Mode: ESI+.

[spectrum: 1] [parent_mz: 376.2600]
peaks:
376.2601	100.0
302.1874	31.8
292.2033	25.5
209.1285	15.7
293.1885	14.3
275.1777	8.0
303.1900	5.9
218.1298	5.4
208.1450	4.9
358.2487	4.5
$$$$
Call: [M+H]+ of C21H33N3O3, probably CC(C)(C)C(=O)Nc1cc(NC(=O)C(C)(C)C)cc(NC(=O)C(C)(C)C)c1. Likely class: Benzene and substituted derivatives. Retention time: 329 s.
Assigned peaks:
- 208.1450: C11H18N3O+
- 209.1285: C11H17N2O2+
- 218.1298: C12H16N3O+
- 293.1885: C19H23N3+•
- 302.1874: C17H24N3O2+ (loss of C4H10O)
- 358.2487: C21H32N3O2+ (loss of H2O)
- 376.2601: C21H34N3O3+ precursor
Possible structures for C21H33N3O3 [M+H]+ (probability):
- CC(C)(C)C(=O)Nc1cc(NC(=O)C(C)(C)C)cc(NC(=O)C(C)(C)C)c1, p=70%
- none of these, p=30%

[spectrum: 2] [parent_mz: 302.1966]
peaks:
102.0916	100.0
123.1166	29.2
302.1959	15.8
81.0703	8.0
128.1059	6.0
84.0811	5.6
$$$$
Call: Tentatively CC1(C)CC(OC(=O)CCC(=O)O)CC(C)(C)N1CCO (C15H27NO5, [M+H]+). Retention time: 55 s.
Assigned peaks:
- 81.0703: C6H9+
- 84.0811: C5H10N+
- 102.0916: C5H12NO+
- 123.1166: C9H15+
- 302.1959: C15H28NO5+ precursor
Possible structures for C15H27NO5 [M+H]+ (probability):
- CC1(C)CC(OC(=O)CCC(=O)O)CC(C)(C)N1CCO, p=65%
- CC1(C)CC(O)CC(C)(C)N1CCOC(=O)CCC(=O)O, p=5%
- CCON1C(C)(C)CC(OC(=O)CCC(=O)O)CC1(C)C, p=4%
- CC(O)N1C(C)(C)CC(OC(=O)CCC(=O)O)CC1(C)C, p=3%
- none of these, p=23%

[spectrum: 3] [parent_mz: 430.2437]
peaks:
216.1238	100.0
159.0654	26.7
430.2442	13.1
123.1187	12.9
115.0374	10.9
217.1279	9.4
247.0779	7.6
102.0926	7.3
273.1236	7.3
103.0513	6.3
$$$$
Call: Best ion formula, uncertain: C21H36NO8+. This scan alone may not settle the call. Retention time: 212 s.
Assigned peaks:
- 159.0654: C7H11O4+
- 216.1238: C10H18NO4+
- 430.2442: C21H36NO8+ precursor

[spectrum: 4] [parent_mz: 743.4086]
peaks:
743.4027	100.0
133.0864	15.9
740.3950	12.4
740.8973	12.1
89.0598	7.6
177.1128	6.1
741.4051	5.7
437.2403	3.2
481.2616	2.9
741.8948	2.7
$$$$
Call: Fragments with one fitting formula: 133.0864 C6H13O3+, 89.0598 C4H9O2+. Commonly read as 133.0864 (polyethylene glycol unit), 89.0598 (polyethylene glycol unit), though other structures fit. No formula scored well. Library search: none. Retention time: 245 s.

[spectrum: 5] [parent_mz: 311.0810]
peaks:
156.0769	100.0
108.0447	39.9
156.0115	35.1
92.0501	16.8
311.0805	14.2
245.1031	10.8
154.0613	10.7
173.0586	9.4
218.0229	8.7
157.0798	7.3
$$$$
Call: [M+H]+ of C12H14N4O4S, probably Sulfadimethoxine, COc1cc(NS(=O)(=O)c2ccc(N)cc2)nc(OC)n1. Likely class: Benzene and substituted derivatives. Retention time: 235 s.
Assigned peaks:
- 92.0501: C6H6N+ (piece *c1ccc(N)cc1)
- 108.0447: C6H6NO+
- 154.0613: C6H8N3O2+ (piece *Nc1cc(OC)nc(OC)n1)
- 156.0115: C6H6NO2S+ (piece *S(=O)(=O)c1ccc(N)cc1)
- 156.0769: C6H10N3O2+ (piece *Nc1cc(OC)nc(OC)n1)
- 218.0229: C6H8N3O4S+ (piece *S(=O)(=O)Nc1cc(OC)nc(OC)n1)
- 245.1031: C12H13N4O2+ (loss of H2O2S)
- 311.0805: C12H15N4O4S+ precursor
Possible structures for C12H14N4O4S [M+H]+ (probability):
- Sulfadimethoxine, COc1cc(NS(=O)(=O)c2ccc(N)cc2)nc(OC)n1, p=79%
- sulphamoprine, COc1cc(OC)nc(NS(=O)(=O)c2ccc(N)cc2)n1, p=9%
- Sulfadoxine, COc1ncnc(NS(=O)(=O)c2ccc(N)cc2)c1OC, p=5%
- none of these, p=7%

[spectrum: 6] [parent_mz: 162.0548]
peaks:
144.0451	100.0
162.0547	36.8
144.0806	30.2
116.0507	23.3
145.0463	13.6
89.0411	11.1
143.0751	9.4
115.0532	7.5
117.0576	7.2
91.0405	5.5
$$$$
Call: Likely formula C9H7NO2 ([M+H]+, ion C9H8NO2+). This scan alone may not settle the call. Retention time: 92 s.
Assigned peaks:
- 144.0451: C9H6NO+ (loss of H2O)
- 162.0547: C9H8NO2+ precursor
Possible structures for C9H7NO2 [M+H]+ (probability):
- 2,8-Quinolinediol, O=c1ccc2cccc(O)c2[nH]1, p=7%
- quinoline-2,6-diol, Oc1ccc2nc(O)ccc2c1, p=7%
- 2,4-Quinolinediol, Oc1cc(O)c2ccccc2n1, p=5%
- 1,5-isoquinolinediol, O=c1[nH]ccc2c(O)cccc12, p=5%
- 7-hydroxy-1H-quinolin-2-one, O=c1ccc2ccc(O)cc2[nH]1, p=3%
- none of these, p=73%

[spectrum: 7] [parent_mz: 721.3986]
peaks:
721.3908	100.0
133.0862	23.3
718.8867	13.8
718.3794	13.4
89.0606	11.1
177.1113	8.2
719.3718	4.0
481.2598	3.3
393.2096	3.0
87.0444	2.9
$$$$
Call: Fragments with one fitting formula: 133.0862 C6H13O3+, 89.0606 C4H9O2+, 87.0444 C4H7O2+. Commonly read as 133.0862 (polyethylene glycol unit), 89.0606 (polyethylene glycol unit), though other structures fit. No formula scored well. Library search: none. Retention time: 243 s.

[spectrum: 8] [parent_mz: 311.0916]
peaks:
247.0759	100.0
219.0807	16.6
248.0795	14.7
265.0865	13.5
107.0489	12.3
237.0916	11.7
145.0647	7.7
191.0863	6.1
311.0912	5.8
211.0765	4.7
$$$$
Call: Likely formula C18H14O5 ([M+H]+, ion C18H15O5+). Retention time: 212 s.
Assigned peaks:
- 107.0489: C7H7O+
- 145.0647: C10H9O+
- 191.0863: C15H11+
- 211.0765: C14H11O2+
- 219.0807: C16H11O+ (loss of C2H4O4)
- 237.0916: C16H13O2+ (loss of C2H2O3)
- 247.0759: C17H11O2+ (loss of CH2O2 + H2O)
- 265.0865: C17H13O3+ (loss of CH2O2)
- 311.0912: C18H15O5+ precursor

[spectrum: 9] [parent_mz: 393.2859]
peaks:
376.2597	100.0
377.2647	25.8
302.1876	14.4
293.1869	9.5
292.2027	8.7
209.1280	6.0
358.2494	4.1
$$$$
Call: Tentatively CC(C)(C)C(=O)Nc1cc(NC(=O)C(C)(C)C)cc(NC(=O)C(C)(C)C)c1 (C21H33N3O3, [M+NH4]+). Likely class: Benzene and substituted derivatives. Retention time: 330 s.
Assigned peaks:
- 209.1280: C11H17N2O2+
- 292.2027: C16H26N3O2+
- 293.1869: C16H25N2O3+
- 302.1876: C19H26O3+•
- 358.2494: C21H32N3O2+ (loss of H2O + NH3)
- 376.2597: C21H34N3O3+ (loss of NH3)
Possible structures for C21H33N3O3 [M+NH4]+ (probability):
- CC(C)(C)C(=O)Nc1cc(NC(=O)C(C)(C)C)cc(NC(=O)C(C)(C)C)c1, p=67%
- N-[3,5-bis(2-methylbutanoylamino)phenyl]-2-methylbutanamide, CCC(C)C(=O)Nc1cc(NC(=O)C(C)CC)cc(NC(=O)C(C)CC)c1, p=5%
- none of these, p=28%

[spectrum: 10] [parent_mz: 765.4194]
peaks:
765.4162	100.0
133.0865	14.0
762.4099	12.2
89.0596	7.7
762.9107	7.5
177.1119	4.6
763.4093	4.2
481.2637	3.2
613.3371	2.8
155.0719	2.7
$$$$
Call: Fragments with one fitting formula: 133.0865 C6H13O3+, 89.0596 C4H9O2+. Commonly read as 133.0865 (polyethylene glycol unit), 89.0596 (polyethylene glycol unit), though other structures fit. No formula scored well. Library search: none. Retention time: 246 s.

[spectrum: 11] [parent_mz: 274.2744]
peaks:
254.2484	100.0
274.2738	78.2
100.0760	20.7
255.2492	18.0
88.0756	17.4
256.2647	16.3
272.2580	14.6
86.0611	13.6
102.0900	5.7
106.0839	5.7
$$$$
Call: The ion is C16H36NO2+. Retention time: 320 s.

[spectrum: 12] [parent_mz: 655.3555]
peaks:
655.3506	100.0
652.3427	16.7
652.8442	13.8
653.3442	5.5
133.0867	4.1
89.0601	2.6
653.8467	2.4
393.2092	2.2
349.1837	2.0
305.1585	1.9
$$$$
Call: Fragments with one fitting formula: 133.0867 C6H13O3+, 89.0601 C4H9O2+. Commonly read as 133.0867 (polyethylene glycol unit), 89.0601 (polyethylene glycol unit), though other structures fit. No formula scored well. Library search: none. Retention time: 236 s.

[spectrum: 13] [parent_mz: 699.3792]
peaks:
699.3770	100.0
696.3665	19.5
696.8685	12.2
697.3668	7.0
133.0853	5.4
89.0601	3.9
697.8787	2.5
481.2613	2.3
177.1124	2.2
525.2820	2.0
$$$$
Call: Fragments with one fitting formula: 89.0601 C4H9O2+. Commonly read as 89.0601 (polyethylene glycol unit), though other structures fit. No formula scored well. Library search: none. Retention time: 240 s.

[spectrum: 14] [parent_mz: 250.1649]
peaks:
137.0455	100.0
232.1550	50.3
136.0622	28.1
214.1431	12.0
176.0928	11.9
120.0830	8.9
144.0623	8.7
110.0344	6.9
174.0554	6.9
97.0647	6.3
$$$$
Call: Best ion formula, uncertain: C11H24NO5+. This scan alone may not settle the call. Retention time: 31 s.
Assigned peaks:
- 97.0647: C6H9O+
- 176.0928: C7H14NO4+ (loss of C4H10O)
- 214.1431: C11H20NO3+ (loss of 2 H2O)
- 232.1550: C11H22NO4+ (loss of H2O)
Possible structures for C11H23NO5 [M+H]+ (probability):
- 1-butyl-2,6-bis(hydroxymethyl)piperidine-3,4,5-triol, CCCCN1C(CO)C(O)C(O)C(O)C1CO, p=23%
- none of these, p=77%

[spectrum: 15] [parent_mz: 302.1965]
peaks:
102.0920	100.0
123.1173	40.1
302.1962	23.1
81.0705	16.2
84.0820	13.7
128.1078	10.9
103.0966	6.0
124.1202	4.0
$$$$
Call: Tentatively CC1(C)CC(OC(=O)CCC(=O)O)CC(C)(C)N1CCO (C15H27NO5, [M+H]+). Retention time: 56 s.
Assigned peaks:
- 81.0705: C6H9+
- 102.0920: C5H12NO+
- 123.1173: C9H15+
- 128.1078: C7H14NO+
- 302.1962: C15H28NO5+ precursor
Possible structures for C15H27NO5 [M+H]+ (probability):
- CC1(C)CC(OC(=O)CCC(=O)O)CC(C)(C)N1CCO, p=66%
- CC1(C)CC(O)CC(C)(C)N1CCOC(=O)CCC(=O)O, p=5%
- CCON1C(C)(C)CC(OC(=O)CCC(=O)O)CC1(C)C, p=4%
- CC(O)N1C(C)(C)CC(OC(=O)CCC(=O)O)CC1(C)C, p=3%
- none of these, p=22%

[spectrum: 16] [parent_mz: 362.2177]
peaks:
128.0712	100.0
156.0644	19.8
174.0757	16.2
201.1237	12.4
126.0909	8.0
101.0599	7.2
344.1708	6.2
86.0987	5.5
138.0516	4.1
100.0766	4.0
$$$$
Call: Likely formula C17H31NO7 ([M+H]+, ion C17H32NO7+). This scan alone may not settle the call. Retention time: 187 s.
Assigned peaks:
- 100.0766: C5H10NO+
- 101.0599: C5H9O2+
- 126.0909: C7H12NO+
- 128.0712: C6H10NO2+
- 174.0757: C7H12NO4+

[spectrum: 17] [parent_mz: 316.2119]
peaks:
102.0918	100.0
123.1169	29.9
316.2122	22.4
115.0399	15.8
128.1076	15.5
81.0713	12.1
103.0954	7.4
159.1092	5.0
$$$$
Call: Likely formula C16H29NO5 ([M+H]+, ion C16H30NO5+). This scan alone may not settle the call. Retention time: 153 s.
Assigned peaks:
- 102.0918: C5H12NO+
- 115.0399: C5H7O3+
- 123.1169: C9H15+
- 128.1076: C7H14NO+
- 316.2122: C16H30NO5+ precursor
Possible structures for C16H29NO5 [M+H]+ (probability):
- COC(=O)CCC(=O)OCCN1C(C)(C)CC(O)CC1(C)C, p=17%
- COC(=O)CCC(=O)OC1CC(C)(C)N(CCO)C(C)(C)C1 (in silico), p=4%
- none of these, p=79%

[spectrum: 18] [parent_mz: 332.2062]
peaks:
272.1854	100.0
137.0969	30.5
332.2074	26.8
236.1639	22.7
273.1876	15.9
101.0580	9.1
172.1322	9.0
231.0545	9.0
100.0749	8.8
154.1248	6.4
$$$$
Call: Losses from the precursor: C2H4O2 to 272.1854. Fragments with one fitting formula: 137.0969 C9H13O+. Ranked ion formulas (unconfirmed): C16H30NO6+ (score 0.40, explains 44%). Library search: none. Retention time: 185 s.

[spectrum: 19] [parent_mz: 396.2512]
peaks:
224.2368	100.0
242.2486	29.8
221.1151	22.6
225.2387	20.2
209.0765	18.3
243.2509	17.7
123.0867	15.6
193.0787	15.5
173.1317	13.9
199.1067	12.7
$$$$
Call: Best ion formula, uncertain: C18H39NO6P+. This scan alone may not settle the call. Retention time: 340 s.
Assigned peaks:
- 173.1317: C13H17+
- 224.2368: C15H30N+
- 242.2486: C15H32NO+

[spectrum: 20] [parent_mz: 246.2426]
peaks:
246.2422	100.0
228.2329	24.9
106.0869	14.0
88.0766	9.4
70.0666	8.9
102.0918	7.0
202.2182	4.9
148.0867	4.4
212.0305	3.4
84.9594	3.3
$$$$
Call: The ion is C14H32NO2+. This scan alone may not settle the call. Retention time: 274 s.
Assigned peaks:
- 228.2329: C14H30NO+ (loss of H2O)
- 246.2422: C14H32NO2+ precursor

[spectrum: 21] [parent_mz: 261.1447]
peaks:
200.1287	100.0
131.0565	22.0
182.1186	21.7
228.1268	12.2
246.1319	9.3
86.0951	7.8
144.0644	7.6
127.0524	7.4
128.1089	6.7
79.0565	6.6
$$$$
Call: Best ion formula, uncertain: C11H21N2O5+. This spectrum alone may not be enough to confirm it. Retention time: 28 s.
Assigned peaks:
- 182.1186: C10H16NO2+ (loss of CH5NO3)
- 200.1287: C10H18NO3+ (loss of CH3NO2)
Possible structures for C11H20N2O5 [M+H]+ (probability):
- gamma-Glutamylleucine, CC(C)CC(NC(=O)CCC(N)C(=O)O)C(=O)O, p=26%
- gamma-Glu-Ile, CCC(C)C(NC(=O)CCC(N)C(=O)O)C(=O)O, p=3%
- none of these, p=71%

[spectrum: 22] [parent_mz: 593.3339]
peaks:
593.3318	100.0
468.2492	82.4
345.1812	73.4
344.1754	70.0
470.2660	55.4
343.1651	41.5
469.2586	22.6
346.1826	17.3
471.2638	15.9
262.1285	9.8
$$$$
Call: Likely formula C33H44N4O6 ([M+H]+, ion C33H45N4O6+). Likely class: Tetrapyrroles and derivatives. Retention time: 249 s.
Assigned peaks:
- 262.1285: C11H20NO6+
- 343.1651: C19H23N2O4+
- 344.1754: C22H22N3O+
- 345.1812: C19H25N2O4+
- 468.2492: C26H34N3O5+
- 469.2586: C28H37O6+
- 470.2660: C26H36N3O5+
- 471.2638: C30H35N2O3+
- 593.3318: C33H45N4O6+ precursor
Possible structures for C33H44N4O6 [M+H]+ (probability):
- CCC1=C(C)C(=O)NC1CC1=NC(=Cc2[nH]c(CC3NC(=O)C(CC)C3C)c(C)c2CCC(=O)O)C(CCC(=O)O)=C1C (in silico), p=12%
- CCC=C(C)C(Cc1[nH]c(C=C2N=C(CC3NC(=O)C(C)=C3CC)C(C)=C2CCC(=O)O)c(CCC(=O)O)c1C)NC=O, p=4%
- none of these, p=84%

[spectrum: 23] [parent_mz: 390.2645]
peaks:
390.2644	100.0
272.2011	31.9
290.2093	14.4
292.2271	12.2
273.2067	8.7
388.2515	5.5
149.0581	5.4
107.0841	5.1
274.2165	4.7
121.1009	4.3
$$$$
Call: Best ion formula, uncertain: C23H36NO4+. This scan alone may not settle the call. Retention time: 270 s.
Assigned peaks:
- 121.1009: C9H13+
- 272.2011: C18H26NO+
- 274.2165: C18H28NO+
- 292.2271: C18H30NO2+ (loss of C5H6O2)
- 390.2644: C23H36NO4+ precursor

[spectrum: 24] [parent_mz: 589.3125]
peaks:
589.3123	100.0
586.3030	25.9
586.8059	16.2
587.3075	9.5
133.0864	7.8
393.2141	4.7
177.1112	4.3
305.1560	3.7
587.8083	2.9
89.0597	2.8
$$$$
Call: Fragments with one fitting formula: 133.0864 C6H13O3+, 89.0597 C4H9O2+. Commonly read as 133.0864 (polyethylene glycol unit), though other structures fit. No formula scored well. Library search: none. Retention time: 230 s.

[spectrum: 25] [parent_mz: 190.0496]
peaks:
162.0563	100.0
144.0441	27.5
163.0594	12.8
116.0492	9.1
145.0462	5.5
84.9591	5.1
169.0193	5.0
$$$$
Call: The ion is C10H8NO3+. This scan alone may not settle the call. Retention time: 96 s.

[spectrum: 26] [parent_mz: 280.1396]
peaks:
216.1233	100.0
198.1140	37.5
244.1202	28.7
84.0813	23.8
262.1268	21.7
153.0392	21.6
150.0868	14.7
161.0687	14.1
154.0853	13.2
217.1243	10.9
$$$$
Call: The ion is C11H22NO7+. This scan alone may not settle the call. Retention time: 20 s.
Assigned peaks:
- 84.0813: C5H10N+
- 153.0392: C4H9O6+
- 216.1233: C10H18NO4+ (loss of CH2O2 + H2O)
Possible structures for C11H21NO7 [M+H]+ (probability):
- CC(C)C(NCC(=O)C(O)C(O)C(O)CO)C(=O)O, p=19%
- N-(1-deoxy-fructopyranos-1-yl)-valine betaine, CC(C)C(NCC1(O)OCC(O)C(O)C1O)C(=O)O, p=8%
- N-(1-Deoxy-1-fructosyl)valine, CC(C)C(NCC1(O)OC(CO)C(O)C1O)C(=O)O, p=5%
- none of these, p=68%

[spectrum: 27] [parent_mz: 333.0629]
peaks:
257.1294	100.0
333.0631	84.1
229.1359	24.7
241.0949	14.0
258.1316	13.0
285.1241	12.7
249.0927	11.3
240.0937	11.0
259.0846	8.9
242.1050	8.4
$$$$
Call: The ion is C12H14N4NaO4S+. Another ion of the same compound would help confirm this. Some main peaks are unassigned, so the spectrum may be mixed. Retention time: 234 s.

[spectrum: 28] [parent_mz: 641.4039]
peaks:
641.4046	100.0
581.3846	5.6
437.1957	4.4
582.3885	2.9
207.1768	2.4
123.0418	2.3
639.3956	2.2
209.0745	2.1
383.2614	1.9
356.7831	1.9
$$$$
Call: Best ion formula, uncertain: C36H58NaO8+. Retention time: 348 s.
Assigned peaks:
- 582.3885: C34H55NaO6+•
- 641.4046: C36H58NaO8+ precursor
Possible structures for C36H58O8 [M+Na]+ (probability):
- CC(=O)OC1CC2C3(C)C(OC(C)=O)CC(OC(C)=O)C(C)(C)C3CCC2(C)C2(C)CCC(C3(C)CCC(C(C)(C)O)O3)C12, p=13%
- none of these, p=87%

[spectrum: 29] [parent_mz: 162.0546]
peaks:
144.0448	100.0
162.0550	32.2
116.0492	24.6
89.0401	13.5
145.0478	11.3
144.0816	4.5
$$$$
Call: Likely formula C9H7NO2 ([M+H]+, ion C9H8NO2+). This scan alone may not settle the call. Retention time: 83 s.
Assigned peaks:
- 116.0492: C8H6N+ (loss of CH2O2)
- 144.0448: C9H6NO+ (loss of H2O)
- 162.0550: C9H8NO2+ precursor
Possible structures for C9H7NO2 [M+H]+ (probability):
- 2,8-Quinolinediol, O=c1ccc2cccc(O)c2[nH]1, p=6%
- quinoline-2,6-diol, Oc1ccc2nc(O)ccc2c1, p=6%
- 2,4-Quinolinediol, Oc1cc(O)c2ccccc2n1, p=5%
- 1,5-isoquinolinediol, O=c1[nH]ccc2c(O)cccc12, p=4%
- 7-hydroxy-1H-quinolin-2-one, O=c1ccc2ccc(O)cc2[nH]1, p=3%
- none of these, p=76%

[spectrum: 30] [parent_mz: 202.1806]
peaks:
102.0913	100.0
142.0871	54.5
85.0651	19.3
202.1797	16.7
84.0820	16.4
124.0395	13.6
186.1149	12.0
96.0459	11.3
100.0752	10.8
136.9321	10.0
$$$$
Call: Likely formula C11H23NO2 ([M+H]+, ion C11H24NO2+). Retention time: 17 s.
Assigned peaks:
- 85.0651: C5H9O+
- 100.0752: C5H10NO+
- 102.0913: C5H12NO+
- 202.1797: C11H24NO2+ precursor
Possible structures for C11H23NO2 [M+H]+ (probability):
- 4-Hydroxy-1-(2-hydroxyethyl)-2,2,6,6-tetramethylpiperidine, CC1(C)CC(O)CC(C)(C)N1CCO, p=34%
- none of these, p=66%

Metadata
Species: Rhinoceros unicornis
Mass spectrometer: maXis
Study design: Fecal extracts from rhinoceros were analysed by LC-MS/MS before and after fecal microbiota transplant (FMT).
Method: maXis C18 UHPLC positive
Extract: methanol
Material: feces
Project: SD Zoo - Rhino FMT - Maxis
Tags: Rhino, fecal
